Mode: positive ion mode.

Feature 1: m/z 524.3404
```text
95.0895: 19,
126.0220: 26 (C2H8NO3S+),
135.1212: 19,
147.1146: 16,
148.0047: 100,
149.1353: 27,
161.1339: 29 (C12H17+),
175.1491: 26 (C13H19+),
185.1387: 19,
201.1660: 36 (C15H21+),
215.1744: 29,
231.1708: 18,
243.2139: 23 (C15H31S+),
361.2504: 18,
381.3118: 17,
486.2627: 81,
487.2715: 27,
506.3304: 30 (C29H48NO4S+ loss of H2O)
```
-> Ion formula probably C29H50NO5S+. Eluted at 329 s.

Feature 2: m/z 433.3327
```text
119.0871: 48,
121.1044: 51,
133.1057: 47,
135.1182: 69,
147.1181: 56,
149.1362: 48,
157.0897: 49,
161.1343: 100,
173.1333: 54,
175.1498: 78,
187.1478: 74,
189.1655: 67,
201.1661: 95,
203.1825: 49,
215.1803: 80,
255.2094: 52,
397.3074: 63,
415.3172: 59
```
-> Composition C27H45O4+; not identified further. A better scan would help confirm this. Eluted at 336 s.

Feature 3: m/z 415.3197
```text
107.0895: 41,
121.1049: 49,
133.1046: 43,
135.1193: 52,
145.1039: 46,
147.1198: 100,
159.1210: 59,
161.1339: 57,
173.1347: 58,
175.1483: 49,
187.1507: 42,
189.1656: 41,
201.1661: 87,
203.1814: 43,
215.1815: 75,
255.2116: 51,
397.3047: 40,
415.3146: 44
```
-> Composition C27H43O3+; not identified further. A better scan would help confirm this. Some main peaks are unassigned, so the spectrum may be mixed. Eluted at 337 s.

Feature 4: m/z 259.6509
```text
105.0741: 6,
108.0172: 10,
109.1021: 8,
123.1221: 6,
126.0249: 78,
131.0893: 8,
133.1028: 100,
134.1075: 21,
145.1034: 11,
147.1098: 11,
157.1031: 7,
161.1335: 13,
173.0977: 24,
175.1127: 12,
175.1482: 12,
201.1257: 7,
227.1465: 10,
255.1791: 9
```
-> Unassigned. Eluted at 339 s.

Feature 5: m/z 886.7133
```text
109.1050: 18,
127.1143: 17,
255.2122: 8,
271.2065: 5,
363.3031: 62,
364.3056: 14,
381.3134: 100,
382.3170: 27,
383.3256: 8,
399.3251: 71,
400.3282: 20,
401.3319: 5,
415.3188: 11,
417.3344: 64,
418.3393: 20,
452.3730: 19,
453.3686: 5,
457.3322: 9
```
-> Composition C54H96NO8+; not identified further. Another ion of the same compound would help confirm this. Eluted at 341 s.

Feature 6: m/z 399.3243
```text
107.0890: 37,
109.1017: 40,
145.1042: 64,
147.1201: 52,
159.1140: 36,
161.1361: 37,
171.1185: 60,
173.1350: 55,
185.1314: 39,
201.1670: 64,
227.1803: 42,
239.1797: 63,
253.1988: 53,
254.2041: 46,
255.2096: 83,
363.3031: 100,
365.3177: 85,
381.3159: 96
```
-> Composition C27H43O2+; not identified further. A better scan would help confirm this. Eluted at 349 s.

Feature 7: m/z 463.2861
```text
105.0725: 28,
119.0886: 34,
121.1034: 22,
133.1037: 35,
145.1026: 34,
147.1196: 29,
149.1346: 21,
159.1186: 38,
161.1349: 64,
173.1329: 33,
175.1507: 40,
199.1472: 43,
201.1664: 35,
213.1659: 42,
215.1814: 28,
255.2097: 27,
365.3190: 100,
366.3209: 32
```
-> Fragments with one fitting formula: 173.1329 C13H17+, 145.1026 C11H13+. Eluted at 350 s.

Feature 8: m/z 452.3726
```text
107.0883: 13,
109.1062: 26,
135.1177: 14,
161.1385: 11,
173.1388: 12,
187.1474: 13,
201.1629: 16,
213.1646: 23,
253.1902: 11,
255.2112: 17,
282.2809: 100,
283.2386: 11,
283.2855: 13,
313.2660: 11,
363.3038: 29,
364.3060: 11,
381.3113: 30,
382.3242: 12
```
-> Ion formula probably C27H50NO4+. Eluted at 350 s.

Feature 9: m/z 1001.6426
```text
203.1799: 4 (C15H23+),
215.1820: 4,
367.3351: 100 (C27H43+),
368.3370: 29,
369.3393: 4,
383.3261: 4,
385.3446: 57,
386.3486: 16,
464.2819: 23,
465.2961: 21,
466.3019: 6
```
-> Ion formula probably C54H97O12S2+. Class: Steroids and steroid derivatives. Eluted at 353 s.

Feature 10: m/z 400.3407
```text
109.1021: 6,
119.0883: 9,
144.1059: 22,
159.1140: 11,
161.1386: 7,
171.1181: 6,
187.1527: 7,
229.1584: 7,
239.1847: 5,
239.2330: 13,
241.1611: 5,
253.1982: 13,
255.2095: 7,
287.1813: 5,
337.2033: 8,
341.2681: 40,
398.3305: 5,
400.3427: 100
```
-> Composition C23H46NO4+; not identified further. Eluted at 355 s.

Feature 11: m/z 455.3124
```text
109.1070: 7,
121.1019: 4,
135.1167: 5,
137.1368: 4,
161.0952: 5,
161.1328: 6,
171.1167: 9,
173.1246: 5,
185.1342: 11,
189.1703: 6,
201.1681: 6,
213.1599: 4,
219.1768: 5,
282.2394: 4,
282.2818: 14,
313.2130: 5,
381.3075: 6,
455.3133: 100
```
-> Fragments with one fitting formula: 161.1328 C12H17+, 121.1019 C9H13+. Eluted at 360 s.

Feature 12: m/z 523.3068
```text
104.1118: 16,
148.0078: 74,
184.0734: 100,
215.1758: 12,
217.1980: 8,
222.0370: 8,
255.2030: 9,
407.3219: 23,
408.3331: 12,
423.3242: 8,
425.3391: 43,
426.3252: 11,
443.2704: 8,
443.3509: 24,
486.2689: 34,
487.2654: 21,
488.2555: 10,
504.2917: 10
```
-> Neutral losses: SO3 to 443.3509. Eluted at 364 s.

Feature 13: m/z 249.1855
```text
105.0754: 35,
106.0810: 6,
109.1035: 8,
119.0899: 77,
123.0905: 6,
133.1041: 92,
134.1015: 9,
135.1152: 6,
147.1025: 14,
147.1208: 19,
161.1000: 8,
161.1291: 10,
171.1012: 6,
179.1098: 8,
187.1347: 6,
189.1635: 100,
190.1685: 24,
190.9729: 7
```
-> Composition C16H25O2+; not identified further. Some main peaks are unassigned, so the spectrum may be mixed. Eluted at 366 s.

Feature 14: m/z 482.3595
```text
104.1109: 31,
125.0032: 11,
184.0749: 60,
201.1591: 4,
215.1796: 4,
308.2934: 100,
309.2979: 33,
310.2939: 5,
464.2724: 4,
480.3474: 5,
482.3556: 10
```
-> Composition C24H53NO6P+; not identified further. A better scan would help confirm this. Eluted at 368 s.

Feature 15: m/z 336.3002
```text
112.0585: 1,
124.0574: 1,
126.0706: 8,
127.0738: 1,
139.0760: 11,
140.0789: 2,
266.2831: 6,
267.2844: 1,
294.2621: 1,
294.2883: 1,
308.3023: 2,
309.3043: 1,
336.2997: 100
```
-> Ion formula probably C20H38N3O+. A better scan would help confirm this. Eluted at 370 s.

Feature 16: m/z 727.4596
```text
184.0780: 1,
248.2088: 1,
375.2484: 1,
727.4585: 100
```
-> Composition C37H68NaO12+; not identified further. Another ion of the same compound would help confirm this. Eluted at 388 s.

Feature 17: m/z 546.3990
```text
121.0686: 46,
133.0878: 58,
134.0927: 10,
135.0831: 14,
147.0822: 30 (C10H11O+),
149.0982: 19,
163.1137: 18,
165.0942: 57,
177.1160: 22 (C11H15NO+•),
209.1207: 26 (C15H15N+•),
247.2050: 100 (C17H27O+),
248.2152: 21 (C17H28O+•),
273.2246: 9,
291.2310: 93 (C19H31O2+),
292.2318: 14,
335.2590: 12,
403.2298: 21,
529.3661: 8
```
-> Composition C29H56NO8+; not identified further. A better scan would help confirm this. Eluted at 391 s.

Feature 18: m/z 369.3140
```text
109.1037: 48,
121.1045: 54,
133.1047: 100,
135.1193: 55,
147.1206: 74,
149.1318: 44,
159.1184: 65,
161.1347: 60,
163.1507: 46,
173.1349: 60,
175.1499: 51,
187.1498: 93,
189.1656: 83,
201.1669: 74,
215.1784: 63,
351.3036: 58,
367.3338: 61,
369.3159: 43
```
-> Composition C26H41O+; not identified further. A better scan would help confirm this. Some main peaks are unassigned, so the spectrum may be mixed. Eluted at 392 s.

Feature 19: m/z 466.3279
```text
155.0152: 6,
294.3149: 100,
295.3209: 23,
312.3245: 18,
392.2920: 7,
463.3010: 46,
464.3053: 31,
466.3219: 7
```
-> Composition C23H49NO6P+; not identified further. A better scan would help confirm this. Eluted at 394 s.

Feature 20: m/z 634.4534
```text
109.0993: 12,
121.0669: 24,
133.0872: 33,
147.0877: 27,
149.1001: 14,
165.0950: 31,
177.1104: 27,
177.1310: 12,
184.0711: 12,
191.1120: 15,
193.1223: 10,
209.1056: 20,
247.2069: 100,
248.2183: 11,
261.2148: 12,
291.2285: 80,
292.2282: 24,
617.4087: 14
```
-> Composition C33H64NO10+; not identified further. A better scan would help confirm this. Eluted at 395 s.

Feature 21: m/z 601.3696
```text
121.0700: 6,
133.0897: 5,
148.0077: 6,
181.0153: 9,
198.9837: 9,
199.0211: 62 (C6H8NaO6+),
217.0326: 100 (C6H10NaO7+),
218.0344: 14,
253.1545: 6,
261.2229: 9 (C18H29O+),
367.3160: 16,
367.3354: 14,
368.3480: 7,
473.3019: 9,
553.2519: 34,
554.2526: 22,
555.2401: 9,
598.4006: 5
```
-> Ion formula probably C33H54NaO8+. Eluted at 396 s.

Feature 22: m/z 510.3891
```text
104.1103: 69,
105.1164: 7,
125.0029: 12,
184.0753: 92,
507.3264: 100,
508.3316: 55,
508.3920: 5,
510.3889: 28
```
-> Composition C26H57NO6P+; not identified further. A better scan would help confirm this. Some main peaks are unassigned, so the spectrum may be mixed. Eluted at 397 s.

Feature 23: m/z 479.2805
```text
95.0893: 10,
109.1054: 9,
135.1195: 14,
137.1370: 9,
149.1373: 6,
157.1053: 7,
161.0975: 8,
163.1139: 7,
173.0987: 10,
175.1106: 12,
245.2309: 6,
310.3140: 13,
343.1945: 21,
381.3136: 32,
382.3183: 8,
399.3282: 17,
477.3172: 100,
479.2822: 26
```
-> Neutral losses: SO3 to 399.3282. Eluted at 400 s.

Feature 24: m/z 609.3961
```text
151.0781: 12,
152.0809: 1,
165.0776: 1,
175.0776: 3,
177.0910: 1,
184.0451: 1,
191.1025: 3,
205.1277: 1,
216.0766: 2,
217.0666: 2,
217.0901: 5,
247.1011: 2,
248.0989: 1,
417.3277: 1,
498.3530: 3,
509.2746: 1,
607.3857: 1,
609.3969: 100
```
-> Ion formula probably C34H57O9+. A better scan would help confirm this. Eluted at 401 s.

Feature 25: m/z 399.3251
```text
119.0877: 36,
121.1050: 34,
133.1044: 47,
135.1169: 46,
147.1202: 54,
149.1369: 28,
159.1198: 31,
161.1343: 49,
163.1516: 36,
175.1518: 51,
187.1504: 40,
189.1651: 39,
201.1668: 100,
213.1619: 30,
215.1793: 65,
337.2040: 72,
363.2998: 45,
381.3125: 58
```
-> Composition C27H43O2+; not identified further. A better scan would help confirm this. Some main peaks are unassigned, so the spectrum may be mixed. Eluted at 405 s.

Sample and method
Source given for the study: animalia
Mass spectrometer: maXis
Preparation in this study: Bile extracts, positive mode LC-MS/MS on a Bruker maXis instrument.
Material: bile
Method: positive mode LC-MS/MS, maXis
Dataset: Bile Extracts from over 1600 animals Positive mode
